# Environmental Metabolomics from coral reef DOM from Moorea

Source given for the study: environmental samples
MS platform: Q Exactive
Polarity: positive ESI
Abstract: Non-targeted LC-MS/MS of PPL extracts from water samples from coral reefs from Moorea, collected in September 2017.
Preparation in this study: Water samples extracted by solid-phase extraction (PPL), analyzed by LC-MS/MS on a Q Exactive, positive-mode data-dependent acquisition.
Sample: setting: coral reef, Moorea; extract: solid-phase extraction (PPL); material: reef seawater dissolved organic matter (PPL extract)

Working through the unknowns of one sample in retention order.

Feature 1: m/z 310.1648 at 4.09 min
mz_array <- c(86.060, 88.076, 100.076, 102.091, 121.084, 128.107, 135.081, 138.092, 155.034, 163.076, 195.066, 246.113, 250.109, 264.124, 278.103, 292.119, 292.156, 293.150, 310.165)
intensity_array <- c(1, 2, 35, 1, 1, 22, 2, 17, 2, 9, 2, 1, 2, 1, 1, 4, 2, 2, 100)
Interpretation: Best ion formula, uncertain: C16H24NO5+.

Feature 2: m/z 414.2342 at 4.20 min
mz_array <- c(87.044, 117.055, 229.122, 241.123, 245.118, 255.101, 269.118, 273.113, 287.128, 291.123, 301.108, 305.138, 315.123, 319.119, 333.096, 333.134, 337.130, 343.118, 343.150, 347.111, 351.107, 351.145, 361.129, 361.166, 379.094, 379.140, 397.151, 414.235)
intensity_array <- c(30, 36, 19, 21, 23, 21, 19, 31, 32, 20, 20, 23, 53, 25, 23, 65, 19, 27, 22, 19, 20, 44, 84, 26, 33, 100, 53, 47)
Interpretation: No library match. Formula: undetermined. Low-mass fragments fit 117.055 C5H9O3+, 87.044 C4H7O2+.

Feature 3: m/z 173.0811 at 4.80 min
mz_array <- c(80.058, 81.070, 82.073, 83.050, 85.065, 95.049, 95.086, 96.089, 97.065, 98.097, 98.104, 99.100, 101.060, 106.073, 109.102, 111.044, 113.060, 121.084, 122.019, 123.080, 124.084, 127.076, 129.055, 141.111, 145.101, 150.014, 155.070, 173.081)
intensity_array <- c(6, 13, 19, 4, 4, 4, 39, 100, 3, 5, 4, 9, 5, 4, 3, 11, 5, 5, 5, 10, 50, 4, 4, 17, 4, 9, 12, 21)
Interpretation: The ion is C8H13O4+. May be an in-source fragment. Some main peaks are unassigned, so the spectrum may be mixed.

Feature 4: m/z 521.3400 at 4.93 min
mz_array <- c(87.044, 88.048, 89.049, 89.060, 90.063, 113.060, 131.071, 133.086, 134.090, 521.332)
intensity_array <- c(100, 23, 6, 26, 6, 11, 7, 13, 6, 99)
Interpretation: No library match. Formula: undetermined. Low-mass fragments fit 133.086 C6H13O3+, 131.071 C6H11O3+, 113.060 C6H9O2+, 89.060 C4H9O2+, 87.044 C4H7O2+. Commonly read as 89.060 (polyethylene glycol unit), though other structures fit.

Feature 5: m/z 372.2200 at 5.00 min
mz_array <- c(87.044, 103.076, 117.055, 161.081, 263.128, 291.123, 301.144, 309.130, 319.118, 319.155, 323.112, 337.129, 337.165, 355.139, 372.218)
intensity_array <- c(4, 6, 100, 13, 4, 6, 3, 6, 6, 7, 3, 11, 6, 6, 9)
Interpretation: Best ion formula, uncertain: C22H30NO4+.

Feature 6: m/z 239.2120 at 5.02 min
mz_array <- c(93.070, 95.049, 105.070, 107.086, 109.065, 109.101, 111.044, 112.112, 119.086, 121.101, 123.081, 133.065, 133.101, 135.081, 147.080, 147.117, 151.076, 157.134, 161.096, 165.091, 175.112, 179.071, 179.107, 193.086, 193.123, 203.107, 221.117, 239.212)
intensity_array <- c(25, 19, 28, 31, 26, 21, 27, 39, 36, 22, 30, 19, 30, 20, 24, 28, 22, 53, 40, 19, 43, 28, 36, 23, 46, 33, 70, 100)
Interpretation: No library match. Formula: undetermined. Low-mass fragments fit 157.134 C8H17N2O+, 123.081 C8H11O+, 112.112 C7H14N+, 109.065 C7H9O+, 107.086 C8H11+.

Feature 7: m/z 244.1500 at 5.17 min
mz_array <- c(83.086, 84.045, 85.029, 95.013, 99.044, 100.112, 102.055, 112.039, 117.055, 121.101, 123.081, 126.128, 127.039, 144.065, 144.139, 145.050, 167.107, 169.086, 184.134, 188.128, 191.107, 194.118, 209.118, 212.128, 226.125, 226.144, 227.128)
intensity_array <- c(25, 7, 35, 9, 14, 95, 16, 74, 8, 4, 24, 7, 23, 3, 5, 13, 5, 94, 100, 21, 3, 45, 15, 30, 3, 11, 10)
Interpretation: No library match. Formula: undetermined. Low-mass fragments fit 144.139 C8H18NO+, 83.086 C6H11+.

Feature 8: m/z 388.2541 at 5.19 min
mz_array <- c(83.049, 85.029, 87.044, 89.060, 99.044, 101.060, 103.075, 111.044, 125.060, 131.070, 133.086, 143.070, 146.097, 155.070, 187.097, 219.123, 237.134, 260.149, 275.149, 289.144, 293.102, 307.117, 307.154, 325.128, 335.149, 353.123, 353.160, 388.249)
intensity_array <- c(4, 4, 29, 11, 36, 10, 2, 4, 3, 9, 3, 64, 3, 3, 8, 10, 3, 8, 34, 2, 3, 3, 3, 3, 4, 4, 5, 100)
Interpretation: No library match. Formula: undetermined. Low-mass fragments fit 143.070 C7H11O3+, 101.060 C5H9O2+, 99.044 C5H7O2+, 89.060 C4H9O2+, 87.044 C4H7O2+. Commonly read as 89.060 (polyethylene glycol unit), though other structures fit.

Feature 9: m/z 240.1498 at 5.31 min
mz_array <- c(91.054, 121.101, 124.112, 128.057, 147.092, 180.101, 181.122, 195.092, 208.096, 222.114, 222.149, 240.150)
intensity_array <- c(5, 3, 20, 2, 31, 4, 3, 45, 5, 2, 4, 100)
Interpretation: Ion C15H18N3+, likely [M+H]+ of C15H17N3; structure open.
Chance of each structure for C15H17N3 [M+H]+: 1,1-dimethyl-2,3-diphenylguanidine, CN(C)C(=Nc1ccccc1)Nc1ccccc1 (0.43); none of these (0.57)

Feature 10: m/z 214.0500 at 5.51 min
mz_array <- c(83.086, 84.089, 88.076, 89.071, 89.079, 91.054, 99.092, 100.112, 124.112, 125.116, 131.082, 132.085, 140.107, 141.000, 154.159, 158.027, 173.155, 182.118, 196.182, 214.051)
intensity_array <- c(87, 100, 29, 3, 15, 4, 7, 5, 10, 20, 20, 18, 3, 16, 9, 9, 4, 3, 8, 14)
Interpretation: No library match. Formula: undetermined.

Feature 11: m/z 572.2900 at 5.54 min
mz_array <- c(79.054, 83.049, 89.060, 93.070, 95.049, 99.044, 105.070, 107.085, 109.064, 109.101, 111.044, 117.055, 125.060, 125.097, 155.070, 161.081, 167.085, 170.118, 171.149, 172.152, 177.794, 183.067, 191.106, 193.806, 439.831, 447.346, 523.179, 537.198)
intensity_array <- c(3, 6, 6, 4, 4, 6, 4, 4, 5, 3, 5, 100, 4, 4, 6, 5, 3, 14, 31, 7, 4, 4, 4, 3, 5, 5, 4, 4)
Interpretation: Best ion formula, uncertain: C22H47NNaO14+. This ion alone may not settle the call.

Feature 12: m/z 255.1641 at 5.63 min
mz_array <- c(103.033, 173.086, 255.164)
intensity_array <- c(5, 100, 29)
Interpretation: Ion C12H23N4S+, likely [M+H]+ of C12H22N4S; structure open.

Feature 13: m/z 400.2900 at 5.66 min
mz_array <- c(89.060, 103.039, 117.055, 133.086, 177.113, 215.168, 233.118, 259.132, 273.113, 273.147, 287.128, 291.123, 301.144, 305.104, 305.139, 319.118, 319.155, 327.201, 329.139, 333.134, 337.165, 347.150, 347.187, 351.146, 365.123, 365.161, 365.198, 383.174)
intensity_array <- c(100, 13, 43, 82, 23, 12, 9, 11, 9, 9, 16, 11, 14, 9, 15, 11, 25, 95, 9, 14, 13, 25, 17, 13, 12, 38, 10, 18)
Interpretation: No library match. Formula: undetermined. Low-mass fragments fit 133.086 C6H13O3+, 117.055 C5H9O3+, 103.039 C4H7O3+, 89.060 C4H9O2+. Commonly read as 133.086 (polyethylene glycol unit), 89.060 (polyethylene glycol unit), though other structures fit.

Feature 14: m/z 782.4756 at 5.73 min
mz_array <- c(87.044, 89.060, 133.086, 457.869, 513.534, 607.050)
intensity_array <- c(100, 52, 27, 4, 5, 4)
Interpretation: Best ion formula, uncertain: C34H72NO18+.
Chance of each structure: CC(=O)OCCOCCOCCOCCOCCOCCOCCOCCOCCOCCOCCOCCOCCOCCOCCOCCO as [M+NH4]+ (0.46); NOCCOCCOCCOCCOCCOCCOCCOCCOCCOCCOCCOCCOCCOCCOCCOCCOCCO as [M+H]+ (0.04); none of these (0.50)

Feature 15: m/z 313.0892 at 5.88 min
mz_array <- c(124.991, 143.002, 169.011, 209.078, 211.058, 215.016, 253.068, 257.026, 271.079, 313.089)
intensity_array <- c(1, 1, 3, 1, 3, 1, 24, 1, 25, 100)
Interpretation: Best ion formula, uncertain: C12H18NaO8+. This scan alone may not settle the call.
Chance of each structure for C12H18O8 [M+Na]+: COC(=O)CCC(=O)OCCOC(=O)CCC(=O)OC (0.09); 2-(2-acetyloxypropanoyloxy)ethyl 2-acetyloxypropanoate, CC(=O)OC(C)C(=O)OCCOC(=O)C(C)OC(C)=O (0.06); 2,3-diacetyloxypropyl 2-acetyloxypropanoate, CC(=O)OCC(COC(=O)C(C)OC(C)=O)OC(C)=O (0.05); 2-(3-acetyloxypropanoyloxy)ethyl 3-acetyloxypropanoate, CC(=O)OCCC(=O)OCCOC(=O)CCOC(C)=O (0.05); none of these (0.75)

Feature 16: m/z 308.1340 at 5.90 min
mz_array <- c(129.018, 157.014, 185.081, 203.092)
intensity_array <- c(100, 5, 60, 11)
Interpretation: Ion C12H22NO8+, likely [M+NH4]+ of C12H18O8; structure open. This ion alone may not settle the call.

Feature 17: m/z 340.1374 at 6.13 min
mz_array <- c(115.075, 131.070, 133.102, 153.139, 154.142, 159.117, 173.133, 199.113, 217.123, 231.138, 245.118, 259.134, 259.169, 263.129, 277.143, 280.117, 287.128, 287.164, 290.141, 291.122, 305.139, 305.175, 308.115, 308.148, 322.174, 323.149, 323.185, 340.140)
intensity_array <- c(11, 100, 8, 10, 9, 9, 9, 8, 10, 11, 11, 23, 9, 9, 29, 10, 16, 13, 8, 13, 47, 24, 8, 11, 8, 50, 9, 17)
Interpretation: The ion is C14H23NNaO7+. This ion alone may not settle the call.

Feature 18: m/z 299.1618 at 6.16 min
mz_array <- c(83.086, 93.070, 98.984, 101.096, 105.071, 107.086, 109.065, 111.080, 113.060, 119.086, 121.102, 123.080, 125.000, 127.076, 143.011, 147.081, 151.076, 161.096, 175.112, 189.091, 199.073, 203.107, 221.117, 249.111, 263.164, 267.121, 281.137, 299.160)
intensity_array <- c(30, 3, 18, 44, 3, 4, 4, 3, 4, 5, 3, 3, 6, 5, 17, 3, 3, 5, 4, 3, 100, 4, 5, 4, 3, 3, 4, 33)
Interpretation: Likely Bis(2-butoxyethyl) hydrogen phosphate, CCCCOCCOP(=O)(O)OCCOCCCC or a close isomer (C12H27O6P, [M+H]+). Class: Organic phosphoric acids and derivatives.
Chance of each structure for C12H27O6P [M+H]+: Bis(2-butoxyethyl) hydrogen phosphate, CCCCOCCOP(=O)(O)OCCOCCCC (0.28); none of these (0.72)

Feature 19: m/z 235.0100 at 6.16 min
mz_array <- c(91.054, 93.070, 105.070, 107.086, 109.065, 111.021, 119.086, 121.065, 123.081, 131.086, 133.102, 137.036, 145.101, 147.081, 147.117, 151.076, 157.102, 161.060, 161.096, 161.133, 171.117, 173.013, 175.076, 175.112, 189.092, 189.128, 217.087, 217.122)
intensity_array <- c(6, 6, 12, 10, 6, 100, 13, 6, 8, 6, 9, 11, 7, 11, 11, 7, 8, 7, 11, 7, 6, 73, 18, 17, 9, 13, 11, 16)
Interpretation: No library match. Formula: undetermined.
